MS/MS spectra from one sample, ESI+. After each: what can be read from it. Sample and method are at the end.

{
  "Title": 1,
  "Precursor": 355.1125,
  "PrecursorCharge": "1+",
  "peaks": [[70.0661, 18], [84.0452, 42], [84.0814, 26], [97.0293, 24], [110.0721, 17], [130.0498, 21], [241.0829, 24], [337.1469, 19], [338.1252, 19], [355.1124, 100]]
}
Low-mass fragments fit 110.0721 C5H8N3+, 97.0293 C5H5O2+, 84.0814 C5H10N+, 84.0452 C4H6NO+. Tentative formulas, best first: C14H16N6NaO4+ 0.08. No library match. Observed at 207 s.

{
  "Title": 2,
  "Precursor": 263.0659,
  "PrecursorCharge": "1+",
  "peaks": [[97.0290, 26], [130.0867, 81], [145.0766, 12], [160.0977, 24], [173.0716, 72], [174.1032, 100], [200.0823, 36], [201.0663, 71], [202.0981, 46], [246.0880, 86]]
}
Low-mass fragments fit 145.0766 C9H9N2+, 97.0290 C5H5O2+. No formula scored well. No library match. Observed at 207 s.

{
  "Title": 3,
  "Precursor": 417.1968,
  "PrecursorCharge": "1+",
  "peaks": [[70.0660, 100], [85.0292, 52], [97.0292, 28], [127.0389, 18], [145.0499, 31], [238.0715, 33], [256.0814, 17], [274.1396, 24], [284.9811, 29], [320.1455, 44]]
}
Low-mass fragments fit 97.0292 C5H5O2+, 85.0292 C4H5O2+. No formula scored well. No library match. Observed at 207 s.

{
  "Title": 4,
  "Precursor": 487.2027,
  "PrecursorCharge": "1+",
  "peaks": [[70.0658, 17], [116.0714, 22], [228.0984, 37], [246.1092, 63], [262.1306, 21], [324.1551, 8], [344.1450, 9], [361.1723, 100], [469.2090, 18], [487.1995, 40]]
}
Low-mass fragments fit 116.0714 C5H10NO2+, 70.0658 C4H8N+. Tentative formulas, best first: C20H31N4O10+ 0.12. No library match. Observed at 207 s.

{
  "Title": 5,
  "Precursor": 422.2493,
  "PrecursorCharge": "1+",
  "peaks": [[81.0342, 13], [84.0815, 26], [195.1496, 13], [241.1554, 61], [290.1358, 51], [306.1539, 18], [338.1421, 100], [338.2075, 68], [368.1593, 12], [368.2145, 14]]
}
Ion C18H36N3O8+, likely [M+H]+ of C18H35N3O8; structure open. Observed at 207 s.

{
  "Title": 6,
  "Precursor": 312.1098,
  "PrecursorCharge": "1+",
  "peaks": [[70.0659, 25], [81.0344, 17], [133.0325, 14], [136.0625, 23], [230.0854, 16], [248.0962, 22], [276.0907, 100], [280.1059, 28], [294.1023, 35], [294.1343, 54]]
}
Reads as metal adduct ion. Observed at 207 s.

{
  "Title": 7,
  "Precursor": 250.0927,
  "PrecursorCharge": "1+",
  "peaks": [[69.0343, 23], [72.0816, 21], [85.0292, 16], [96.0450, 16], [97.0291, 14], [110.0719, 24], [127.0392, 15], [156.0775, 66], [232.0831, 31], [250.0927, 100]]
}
Mass differences fit H2O to 232.0831. Low-mass fragments fit 156.0775 C6H10N3O2+, 127.0392 C6H7O3+, 110.0719 C5H8N3+, 97.0291 C5H5O2+, 96.0450 C5H6NO+, 85.0292 C4H5O2+, 69.0343 C4H5O+. Tentative formulas, best first: C10H12N5O3+ 0.18. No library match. Observed at 208 s.

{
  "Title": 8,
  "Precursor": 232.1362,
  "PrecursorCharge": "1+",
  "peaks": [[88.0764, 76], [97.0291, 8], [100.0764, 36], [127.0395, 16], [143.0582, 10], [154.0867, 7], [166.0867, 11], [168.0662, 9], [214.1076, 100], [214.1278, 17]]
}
Ion formula C10H19N2O4+; adduct and structure open. The selected precursor is its M+1 isotope peak. Observed at 208 s.

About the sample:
Source given for the study: cereal vinegar sediment (food)
Instrument: Q Exactive HF-X
Sample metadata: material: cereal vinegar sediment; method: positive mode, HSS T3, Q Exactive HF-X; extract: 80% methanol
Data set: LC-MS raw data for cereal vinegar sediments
Keywords: cereal vinegar sediment, LC-MS
